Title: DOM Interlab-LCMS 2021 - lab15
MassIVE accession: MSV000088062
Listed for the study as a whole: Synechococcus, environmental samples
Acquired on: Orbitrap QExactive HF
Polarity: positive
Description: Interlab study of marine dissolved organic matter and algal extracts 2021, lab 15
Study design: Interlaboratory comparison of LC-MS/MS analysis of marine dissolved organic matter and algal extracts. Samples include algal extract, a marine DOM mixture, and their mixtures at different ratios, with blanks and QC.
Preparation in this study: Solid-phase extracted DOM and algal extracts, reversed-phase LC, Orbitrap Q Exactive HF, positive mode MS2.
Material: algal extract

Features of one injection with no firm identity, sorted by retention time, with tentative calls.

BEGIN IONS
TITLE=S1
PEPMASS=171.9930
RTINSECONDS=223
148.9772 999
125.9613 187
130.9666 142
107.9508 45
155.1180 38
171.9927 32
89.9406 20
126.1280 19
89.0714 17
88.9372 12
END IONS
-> Likely inorganic or metal-containing ion.

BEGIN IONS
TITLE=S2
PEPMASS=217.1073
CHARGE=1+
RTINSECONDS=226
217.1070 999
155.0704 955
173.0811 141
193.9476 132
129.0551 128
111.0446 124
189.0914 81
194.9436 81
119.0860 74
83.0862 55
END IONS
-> Likely formula C10H16O5 ([M+H]+, ion C10H17O5+).
Possible structures (probability): Lactone G (AA-DEG), O=C1CCCCC(=O)OCCOCCO1 as [M+H]+ (30%); bis(2-hydroxyethyl) hexanedioate, O=C(CCCCC(=O)OCCO)OCCO as [M+H-H2O]+ (20%); something else (50%)

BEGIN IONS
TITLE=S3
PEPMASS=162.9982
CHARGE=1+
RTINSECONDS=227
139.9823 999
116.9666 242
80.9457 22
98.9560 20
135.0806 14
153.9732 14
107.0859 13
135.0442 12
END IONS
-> Likely inorganic or metal-containing ion.

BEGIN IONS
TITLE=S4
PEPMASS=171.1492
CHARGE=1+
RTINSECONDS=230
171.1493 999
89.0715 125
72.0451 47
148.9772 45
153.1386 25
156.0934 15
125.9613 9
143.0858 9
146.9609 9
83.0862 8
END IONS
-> Tentatively 3-Cyclohexyl-1,1-dimethylurea, CN(C)C(=O)NC1CCCCC1 (C9H18N2O, [M+H]+).
Possible structures for C9H18N2O [M+H]+ (probability): 3-Cyclohexyl-1,1-dimethylurea, CN(C)C(=O)NC1CCCCC1 (56%); something else (44%)

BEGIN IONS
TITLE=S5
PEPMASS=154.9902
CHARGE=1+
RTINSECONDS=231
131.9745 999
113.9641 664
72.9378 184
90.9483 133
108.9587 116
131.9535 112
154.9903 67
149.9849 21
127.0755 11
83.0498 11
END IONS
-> Likely inorganic or metal-containing ion.

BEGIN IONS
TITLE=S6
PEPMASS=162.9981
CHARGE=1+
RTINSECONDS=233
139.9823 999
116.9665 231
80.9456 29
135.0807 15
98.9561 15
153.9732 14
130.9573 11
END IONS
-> Likely inorganic or metal-containing ion.

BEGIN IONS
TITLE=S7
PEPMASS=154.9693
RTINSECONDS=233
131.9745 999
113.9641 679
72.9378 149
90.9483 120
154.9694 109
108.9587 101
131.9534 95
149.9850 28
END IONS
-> Likely inorganic or metal-containing ion.

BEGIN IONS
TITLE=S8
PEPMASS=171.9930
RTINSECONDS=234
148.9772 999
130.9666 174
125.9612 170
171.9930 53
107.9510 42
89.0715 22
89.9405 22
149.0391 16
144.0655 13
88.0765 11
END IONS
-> Likely inorganic or metal-containing ion.

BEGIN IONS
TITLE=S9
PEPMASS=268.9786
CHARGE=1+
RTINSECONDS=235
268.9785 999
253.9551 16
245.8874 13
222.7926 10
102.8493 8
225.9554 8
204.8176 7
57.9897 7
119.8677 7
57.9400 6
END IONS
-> Likely inorganic or metal-containing ion.

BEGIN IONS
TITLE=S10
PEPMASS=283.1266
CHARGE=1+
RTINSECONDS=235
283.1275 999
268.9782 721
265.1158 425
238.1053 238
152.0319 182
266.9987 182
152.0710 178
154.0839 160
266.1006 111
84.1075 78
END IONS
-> Composition C11H20N2NaO5+; not identified further.

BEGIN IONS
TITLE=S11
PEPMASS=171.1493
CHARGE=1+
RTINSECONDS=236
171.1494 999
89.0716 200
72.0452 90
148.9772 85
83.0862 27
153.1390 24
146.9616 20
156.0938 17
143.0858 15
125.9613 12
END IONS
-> Tentatively 3-Cyclohexyl-1,1-dimethylurea, CN(C)C(=O)NC1CCCCC1 (C9H18N2O, [M+H]+).
Possible structures for C9H18N2O [M+H]+ (probability): 3-Cyclohexyl-1,1-dimethylurea, CN(C)C(=O)NC1CCCCC1 (56%); something else (44%)

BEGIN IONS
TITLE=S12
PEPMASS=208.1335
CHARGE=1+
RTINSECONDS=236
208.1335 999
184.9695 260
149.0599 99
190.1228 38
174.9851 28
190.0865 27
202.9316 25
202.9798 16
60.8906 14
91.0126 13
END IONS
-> Ion formula probably C12H18NO2+. Possibly formed in the source.

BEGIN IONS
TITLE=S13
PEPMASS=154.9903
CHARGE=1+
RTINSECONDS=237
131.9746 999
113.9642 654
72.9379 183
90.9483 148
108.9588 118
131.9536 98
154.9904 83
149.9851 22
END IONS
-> Likely inorganic or metal-containing ion.

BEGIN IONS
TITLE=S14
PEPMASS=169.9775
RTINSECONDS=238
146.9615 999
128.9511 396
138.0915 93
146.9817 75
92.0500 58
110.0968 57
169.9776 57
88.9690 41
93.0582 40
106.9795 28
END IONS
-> Likely inorganic or metal-containing ion.

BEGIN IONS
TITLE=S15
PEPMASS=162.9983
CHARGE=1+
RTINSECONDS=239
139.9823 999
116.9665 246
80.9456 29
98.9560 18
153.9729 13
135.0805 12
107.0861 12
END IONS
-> Likely inorganic or metal-containing ion.

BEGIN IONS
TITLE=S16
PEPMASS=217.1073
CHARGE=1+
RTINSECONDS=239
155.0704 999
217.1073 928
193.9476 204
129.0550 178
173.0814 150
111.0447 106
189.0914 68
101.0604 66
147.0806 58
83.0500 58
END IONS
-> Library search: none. Tentative formulas, best first: C10H17O5+ 0.93. If right, neutral C10H16O5, [M+H]+. By mass alone: 173.0814 C8H13O4+, 155.0704 C8H11O3+, 129.0550 C6H9O3+.

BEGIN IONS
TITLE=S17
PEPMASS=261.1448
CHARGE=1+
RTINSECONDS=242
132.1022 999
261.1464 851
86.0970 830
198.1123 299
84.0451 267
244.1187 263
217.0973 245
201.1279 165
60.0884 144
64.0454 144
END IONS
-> Tentatively 2-[[(4S)-4-amino-4-carboxybutanoyl]amino]hexanoic acid, CCCCC(NC(=O)CCC(N)C(=O)O)C(=O)O or a related isomer (C11H20N2O5, [M+H]+).
Possible structures for C11H20N2O5 [M+H]+ (probability): gamma-Glutamylleucine, CC(C)CC(NC(=O)CCC(N)C(=O)O)C(=O)O (30%); gamma-Glu-Ile, CCC(C)C(NC(=O)CCC(N)C(=O)O)C(=O)O (15%); 2-[[(4S)-4-amino-4-carboxybutanoyl]amino]hexanoic acid, CCCCC(NC(=O)CCC(N)C(=O)O)C(=O)O (8%); something else (47%)

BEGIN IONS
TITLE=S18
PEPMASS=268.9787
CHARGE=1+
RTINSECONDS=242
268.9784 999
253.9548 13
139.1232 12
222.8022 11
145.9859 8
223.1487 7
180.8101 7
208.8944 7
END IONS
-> Likely inorganic or metal-containing ion.

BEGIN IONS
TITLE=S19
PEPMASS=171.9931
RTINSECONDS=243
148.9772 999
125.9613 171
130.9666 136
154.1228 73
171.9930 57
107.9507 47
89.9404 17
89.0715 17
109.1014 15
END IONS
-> Likely inorganic or metal-containing ion.

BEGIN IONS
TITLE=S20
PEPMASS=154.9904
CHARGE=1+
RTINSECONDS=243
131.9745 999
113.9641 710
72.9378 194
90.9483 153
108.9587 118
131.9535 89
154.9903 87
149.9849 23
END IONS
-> Likely inorganic or metal-containing ion.

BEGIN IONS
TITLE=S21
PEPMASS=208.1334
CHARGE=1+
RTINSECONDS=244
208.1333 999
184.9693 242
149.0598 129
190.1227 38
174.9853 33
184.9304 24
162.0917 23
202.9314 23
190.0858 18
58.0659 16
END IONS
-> Ion formula probably C12H18NO2+. Possibly formed in the source.

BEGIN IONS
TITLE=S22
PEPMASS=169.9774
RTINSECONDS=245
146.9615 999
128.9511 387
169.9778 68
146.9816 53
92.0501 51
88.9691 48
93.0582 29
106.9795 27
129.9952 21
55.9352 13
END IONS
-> Likely inorganic or metal-containing ion.

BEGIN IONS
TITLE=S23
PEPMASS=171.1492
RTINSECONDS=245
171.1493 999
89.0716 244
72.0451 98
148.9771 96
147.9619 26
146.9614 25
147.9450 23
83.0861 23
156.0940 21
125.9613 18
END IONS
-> Tentatively 3-Cyclohexyl-1,1-dimethylurea, CN(C)C(=O)NC1CCCCC1 (C9H18N2O, [M+H]+).
Possible structures for C9H18N2O [M+H]+ (probability): 3-Cyclohexyl-1,1-dimethylurea, CN(C)C(=O)NC1CCCCC1 (56%); something else (44%)

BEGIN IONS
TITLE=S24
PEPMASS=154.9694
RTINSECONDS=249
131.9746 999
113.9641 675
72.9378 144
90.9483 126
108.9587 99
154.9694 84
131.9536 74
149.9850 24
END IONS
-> Likely inorganic or metal-containing ion.

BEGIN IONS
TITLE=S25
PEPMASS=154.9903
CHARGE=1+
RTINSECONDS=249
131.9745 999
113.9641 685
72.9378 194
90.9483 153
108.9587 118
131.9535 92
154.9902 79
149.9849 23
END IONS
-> Likely inorganic or metal-containing ion.

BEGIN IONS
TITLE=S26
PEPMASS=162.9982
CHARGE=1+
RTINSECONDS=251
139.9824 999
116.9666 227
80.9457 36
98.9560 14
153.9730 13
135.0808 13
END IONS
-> Likely inorganic or metal-containing ion.

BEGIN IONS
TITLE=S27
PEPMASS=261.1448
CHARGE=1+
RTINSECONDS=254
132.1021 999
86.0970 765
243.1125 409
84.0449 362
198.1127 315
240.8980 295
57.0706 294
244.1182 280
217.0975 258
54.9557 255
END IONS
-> Tentatively gamma-Glutamylleucine, CC(C)CC(NC(=O)CCC(N)C(=O)O)C(=O)O or a related isomer (C11H20N2O5, [M+H]+). Likely class: Carboxylic acids and derivatives.
Possible structures for C11H20N2O5 [M+H]+ (probability): gamma-Glutamylleucine, CC(C)CC(NC(=O)CCC(N)C(=O)O)C(=O)O (39%); gamma-Glu-Ile, CCC(C)C(NC(=O)CCC(N)C(=O)O)C(=O)O (27%); Glu-Leu, CC(C)CC(NC(=O)C(N)CCC(=O)O)C(=O)O (5%); 2-[[(4S)-4-amino-4-carboxybutanoyl]amino]hexanoic acid, CCCCC(NC(=O)CCC(N)C(=O)O)C(=O)O (4%); something else (25%)

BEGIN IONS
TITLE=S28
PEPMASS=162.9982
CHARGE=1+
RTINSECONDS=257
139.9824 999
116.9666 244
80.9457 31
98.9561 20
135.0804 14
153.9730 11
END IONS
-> Likely inorganic or metal-containing ion.

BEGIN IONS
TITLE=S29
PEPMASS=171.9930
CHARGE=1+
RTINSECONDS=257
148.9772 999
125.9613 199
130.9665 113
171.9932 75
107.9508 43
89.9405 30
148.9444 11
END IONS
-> Likely inorganic or metal-containing ion.

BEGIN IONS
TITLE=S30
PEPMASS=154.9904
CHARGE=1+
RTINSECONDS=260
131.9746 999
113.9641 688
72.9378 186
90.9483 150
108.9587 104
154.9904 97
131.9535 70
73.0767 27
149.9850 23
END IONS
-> Likely inorganic or metal-containing ion.

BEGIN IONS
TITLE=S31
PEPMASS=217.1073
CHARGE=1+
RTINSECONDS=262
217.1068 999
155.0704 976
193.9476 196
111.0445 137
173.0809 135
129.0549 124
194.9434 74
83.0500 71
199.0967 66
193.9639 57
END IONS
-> Likely formula C10H16O5 ([M+H]+, ion C10H17O5+).
Possible structures (probability): Lactone G (AA-DEG), O=C1CCCCC(=O)OCCOCCO1 as [M+H]+ (30%); bis(2-hydroxyethyl) hexanedioate, O=C(CCCCC(=O)OCCO)OCCO as [M+H-H2O]+ (20%); something else (50%)

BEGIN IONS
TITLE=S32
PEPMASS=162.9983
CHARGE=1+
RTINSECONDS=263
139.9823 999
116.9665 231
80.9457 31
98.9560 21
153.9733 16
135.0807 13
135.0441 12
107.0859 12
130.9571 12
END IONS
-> Likely inorganic or metal-containing ion.

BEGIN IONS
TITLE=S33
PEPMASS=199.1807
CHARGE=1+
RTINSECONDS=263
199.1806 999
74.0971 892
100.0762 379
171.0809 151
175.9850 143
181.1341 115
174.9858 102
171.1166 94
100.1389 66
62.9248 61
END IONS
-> Likely formula C11H22N2O ([M+H]+, ion C11H23N2O+).
Possible structures for C11H22N2O [M+H]+ (probability): 3-cyclohexyl-1,1-diethylurea, CCN(CC)C(=O)NC1CCCCC1 (10%); something else (90%)

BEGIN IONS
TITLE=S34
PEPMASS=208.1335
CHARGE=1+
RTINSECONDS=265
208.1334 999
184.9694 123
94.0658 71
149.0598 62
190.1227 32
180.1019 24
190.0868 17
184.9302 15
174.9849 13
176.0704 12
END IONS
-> Ion formula probably C12H18NO2+. This spectrum alone may not be enough to confirm it.
